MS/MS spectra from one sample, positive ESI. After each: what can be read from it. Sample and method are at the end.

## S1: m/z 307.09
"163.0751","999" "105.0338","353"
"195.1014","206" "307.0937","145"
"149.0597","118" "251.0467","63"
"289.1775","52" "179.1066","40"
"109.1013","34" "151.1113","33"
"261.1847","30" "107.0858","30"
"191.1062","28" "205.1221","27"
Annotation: Formula: undetermined. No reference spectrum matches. RT = 5.2 min

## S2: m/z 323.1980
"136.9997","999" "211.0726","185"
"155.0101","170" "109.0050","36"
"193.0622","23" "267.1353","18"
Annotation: Formula: undetermined. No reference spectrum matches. RT = 5.2 min

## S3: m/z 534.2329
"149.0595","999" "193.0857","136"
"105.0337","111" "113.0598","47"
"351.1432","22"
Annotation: Formula: undetermined. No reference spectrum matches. RT = 5.2 min

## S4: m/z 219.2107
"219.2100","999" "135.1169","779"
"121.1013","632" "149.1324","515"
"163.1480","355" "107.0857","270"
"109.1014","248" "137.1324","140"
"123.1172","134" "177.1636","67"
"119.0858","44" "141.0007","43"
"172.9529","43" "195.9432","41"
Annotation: Fragments with one fitting formula: 163.1480 C12H19+, 149.1324 C11H17+, 137.1324 C10H17+, 135.1169 C10H15+, 123.1172 C9H15+, 119.0858 C9H11+, 109.1014 C8H13+, 107.0857 C8H11+. Formula: undetermined. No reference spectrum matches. RT = 5.2 min

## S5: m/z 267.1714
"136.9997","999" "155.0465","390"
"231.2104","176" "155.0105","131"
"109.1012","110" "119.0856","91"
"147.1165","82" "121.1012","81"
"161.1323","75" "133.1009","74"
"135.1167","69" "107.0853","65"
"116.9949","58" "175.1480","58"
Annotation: Fragments with one fitting formula: 161.1323 C12H17+, 147.1165 C11H15+, 135.1167 C10H15+, 133.1009 C10H13+, 119.0856 C9H11+, 109.1012 C8H13+, 107.0853 C8H11+. Formula: undetermined. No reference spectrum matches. RT = 5.2 min

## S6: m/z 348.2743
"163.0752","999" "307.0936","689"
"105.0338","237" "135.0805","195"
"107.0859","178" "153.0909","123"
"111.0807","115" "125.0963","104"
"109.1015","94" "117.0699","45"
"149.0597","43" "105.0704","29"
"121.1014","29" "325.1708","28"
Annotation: Fragments with one fitting formula: 135.0805 C9H11O+, 125.0963 C8H13O+, 111.0807 C7H11O+, 109.1015 C8H13+, 107.0859 C8H11+. Formula: undetermined. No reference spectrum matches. RT = 5.2 min

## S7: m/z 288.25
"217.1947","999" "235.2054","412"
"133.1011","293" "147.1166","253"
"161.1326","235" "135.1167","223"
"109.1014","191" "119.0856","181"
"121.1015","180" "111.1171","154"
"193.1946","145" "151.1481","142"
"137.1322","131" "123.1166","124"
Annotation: Formula: undetermined. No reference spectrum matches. RT = 5.2 min

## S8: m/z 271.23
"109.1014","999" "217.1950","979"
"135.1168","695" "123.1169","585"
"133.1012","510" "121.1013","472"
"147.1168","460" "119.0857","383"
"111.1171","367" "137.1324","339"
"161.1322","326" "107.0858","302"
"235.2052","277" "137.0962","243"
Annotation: Formula: undetermined. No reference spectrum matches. RT = 5.2 min

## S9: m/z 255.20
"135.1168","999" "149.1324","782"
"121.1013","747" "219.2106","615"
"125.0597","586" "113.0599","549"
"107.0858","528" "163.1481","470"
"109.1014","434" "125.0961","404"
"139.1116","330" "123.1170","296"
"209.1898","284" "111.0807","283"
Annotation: Formula: undetermined. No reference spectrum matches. RT = 5.3 min

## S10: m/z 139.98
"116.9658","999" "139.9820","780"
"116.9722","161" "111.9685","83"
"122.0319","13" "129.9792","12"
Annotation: Reads as inorganic or metal-containing ion. RT = 5.3 min

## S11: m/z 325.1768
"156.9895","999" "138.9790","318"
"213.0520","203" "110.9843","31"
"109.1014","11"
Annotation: Formula: undetermined. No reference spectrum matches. RT = 5.3 min

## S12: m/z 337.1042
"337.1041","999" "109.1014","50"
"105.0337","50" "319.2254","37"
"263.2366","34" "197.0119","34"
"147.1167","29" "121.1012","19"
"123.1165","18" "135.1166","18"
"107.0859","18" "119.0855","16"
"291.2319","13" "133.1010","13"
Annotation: Fragments with one fitting formula: 147.1167 C11H15+, 135.1166 C10H15+, 133.1010 C10H13+, 123.1165 C9H15+, 119.0855 C9H11+, 109.1014 C8H13+, 107.0859 C8H11+. Formula: undetermined. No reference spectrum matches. RT = 5.3 min

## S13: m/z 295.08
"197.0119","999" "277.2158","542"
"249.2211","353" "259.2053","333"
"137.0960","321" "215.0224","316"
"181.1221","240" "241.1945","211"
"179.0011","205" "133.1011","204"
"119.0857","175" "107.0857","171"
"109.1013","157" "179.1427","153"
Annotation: Fragments with one fitting formula: 137.0960 C9H13O+, 133.1011 C10H13+, 119.0857 C9H11+, 109.1013 C8H13+, 107.0857 C8H11+. Formula: undetermined. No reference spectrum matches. RT = 5.3 min

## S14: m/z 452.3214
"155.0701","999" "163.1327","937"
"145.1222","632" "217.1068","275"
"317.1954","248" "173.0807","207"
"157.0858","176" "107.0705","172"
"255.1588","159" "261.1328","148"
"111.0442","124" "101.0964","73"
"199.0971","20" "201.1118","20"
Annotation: Fragments with one fitting formula: 173.0807 C8H13O4+, 163.1327 C8H19O3+, 157.0858 C8H13O3+, 155.0701 C8H11O3+, 145.1222 C8H17O2+, 111.0442 C6H7O2+, 107.0705 C4H11O3+, 101.0964 C6H13O+. Formula: undetermined. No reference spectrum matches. RT = 5.4 min

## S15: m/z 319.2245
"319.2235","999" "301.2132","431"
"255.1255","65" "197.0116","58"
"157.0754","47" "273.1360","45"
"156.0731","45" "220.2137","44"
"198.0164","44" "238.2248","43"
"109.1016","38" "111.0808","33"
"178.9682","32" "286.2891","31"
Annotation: Fragments with one fitting formula: 111.0808 C7H11O+, 109.1016 C8H13+. Formula: undetermined. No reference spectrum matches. RT = 5.4 min

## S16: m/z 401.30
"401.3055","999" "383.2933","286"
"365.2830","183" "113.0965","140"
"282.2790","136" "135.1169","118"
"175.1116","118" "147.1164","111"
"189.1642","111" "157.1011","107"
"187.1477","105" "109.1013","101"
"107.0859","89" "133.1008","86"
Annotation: Fragments with one fitting formula: 157.1011 C12H13+, 147.1164 C11H15+, 135.1169 C10H15+, 133.1008 C10H13+, 113.0965 C7H13O+, 109.1013 C8H13+, 107.0859 C8H11+. Formula: undetermined. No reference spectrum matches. RT = 5.4 min

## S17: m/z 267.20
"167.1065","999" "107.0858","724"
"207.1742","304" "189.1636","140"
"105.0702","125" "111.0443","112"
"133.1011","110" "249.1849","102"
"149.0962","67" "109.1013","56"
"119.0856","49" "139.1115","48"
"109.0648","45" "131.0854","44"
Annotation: Formula: undetermined. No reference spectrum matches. RT = 5.4 min

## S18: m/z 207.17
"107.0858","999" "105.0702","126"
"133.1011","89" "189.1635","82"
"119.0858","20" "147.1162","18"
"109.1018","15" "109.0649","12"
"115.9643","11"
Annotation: Formula: undetermined. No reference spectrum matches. RT = 5.4 min

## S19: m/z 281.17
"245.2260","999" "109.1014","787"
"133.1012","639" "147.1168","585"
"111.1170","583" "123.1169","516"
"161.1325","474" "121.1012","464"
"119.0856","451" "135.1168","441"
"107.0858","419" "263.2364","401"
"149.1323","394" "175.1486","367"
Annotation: Fragments with one fitting formula: 161.1325 C12H17+, 149.1323 C11H17+, 147.1168 C11H15+, 135.1168 C10H15+, 133.1012 C10H13+, 123.1169 C9H15+, 119.0856 C9H11+, 111.1170 C8H15+, 109.1014 C8H13+, 107.0858 C8H11+. Formula: undetermined. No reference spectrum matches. RT = 5.4 min

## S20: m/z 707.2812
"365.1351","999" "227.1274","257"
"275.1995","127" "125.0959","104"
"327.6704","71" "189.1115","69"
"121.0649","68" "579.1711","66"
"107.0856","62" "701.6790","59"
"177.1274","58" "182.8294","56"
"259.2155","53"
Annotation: Fragments with one fitting formula: 125.0959 C8H13O+, 121.0649 C8H9O+, 107.0856 C8H11+. Formula: undetermined. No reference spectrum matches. RT = 5.4 min

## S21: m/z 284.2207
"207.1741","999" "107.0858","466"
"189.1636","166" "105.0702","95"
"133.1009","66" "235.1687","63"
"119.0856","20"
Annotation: Fragments with one fitting formula: 107.0858 C8H11+. Formula: undetermined. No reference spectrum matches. RT = 5.4 min

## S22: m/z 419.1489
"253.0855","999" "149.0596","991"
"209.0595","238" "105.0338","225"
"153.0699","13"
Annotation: Formula: undetermined. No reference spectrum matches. RT = 5.4 min

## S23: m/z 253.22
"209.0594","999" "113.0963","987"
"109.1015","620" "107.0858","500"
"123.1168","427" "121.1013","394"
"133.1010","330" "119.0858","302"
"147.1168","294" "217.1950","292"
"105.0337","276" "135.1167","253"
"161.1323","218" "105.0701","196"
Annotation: Formula: undetermined. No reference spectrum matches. RT = 5.4 min

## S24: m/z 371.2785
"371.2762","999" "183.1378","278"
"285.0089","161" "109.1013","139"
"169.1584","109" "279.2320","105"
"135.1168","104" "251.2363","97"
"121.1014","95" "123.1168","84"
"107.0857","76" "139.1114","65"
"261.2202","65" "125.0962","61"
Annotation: Fragments with one fitting formula: 169.1584 C11H21O+, 139.1114 C9H15O+, 135.1168 C10H15+, 125.0962 C8H13O+, 123.1168 C9H15+, 109.1013 C8H13+, 107.0857 C8H11+. Formula: undetermined. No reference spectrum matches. RT = 5.4 min

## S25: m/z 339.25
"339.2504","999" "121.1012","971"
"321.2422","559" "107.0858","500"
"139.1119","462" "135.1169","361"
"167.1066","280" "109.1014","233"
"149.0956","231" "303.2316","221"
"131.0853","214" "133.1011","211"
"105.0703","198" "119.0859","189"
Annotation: Fragments with one fitting formula: 139.1119 C9H15O+, 135.1169 C10H15+, 133.1011 C10H13+, 131.0853 C10H11+, 119.0859 C9H11+, 109.1014 C8H13+, 107.0858 C8H11+, 105.0703 C8H9+. Formula: undetermined. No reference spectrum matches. RT = 5.4 min

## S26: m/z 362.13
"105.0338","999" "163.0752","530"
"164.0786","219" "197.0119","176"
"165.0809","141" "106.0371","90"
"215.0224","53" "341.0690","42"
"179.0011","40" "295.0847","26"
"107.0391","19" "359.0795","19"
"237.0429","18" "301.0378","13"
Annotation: Formula: undetermined. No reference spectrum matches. RT = 5.4 min

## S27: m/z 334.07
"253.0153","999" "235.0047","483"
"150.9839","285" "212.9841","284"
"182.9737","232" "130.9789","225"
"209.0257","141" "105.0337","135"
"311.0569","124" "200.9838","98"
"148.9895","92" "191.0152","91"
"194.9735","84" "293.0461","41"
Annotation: Likely iron adduct ion: FeC13H21NO4Na+. RT = 5.5 min

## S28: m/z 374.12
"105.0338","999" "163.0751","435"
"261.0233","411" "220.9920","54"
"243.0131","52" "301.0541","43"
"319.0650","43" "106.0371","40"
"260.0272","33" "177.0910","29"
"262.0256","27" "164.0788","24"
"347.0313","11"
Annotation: Formula: undetermined. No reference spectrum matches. RT = 5.5 min

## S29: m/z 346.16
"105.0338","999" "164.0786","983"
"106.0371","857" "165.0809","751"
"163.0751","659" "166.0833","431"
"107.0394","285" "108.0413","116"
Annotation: Formula: undetermined. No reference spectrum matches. RT = 5.5 min

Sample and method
Organisms in the study include: Homo sapiens, Felis catus
Acquired on: qExactive
Preparation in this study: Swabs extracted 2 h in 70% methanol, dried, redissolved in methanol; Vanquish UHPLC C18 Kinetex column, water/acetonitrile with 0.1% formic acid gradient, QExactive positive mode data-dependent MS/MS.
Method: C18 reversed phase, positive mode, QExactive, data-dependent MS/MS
Extract: 70% methanol swab extract
Data set: Fermentation Festival Samples GNPS
Tags: Fermentation
Accession: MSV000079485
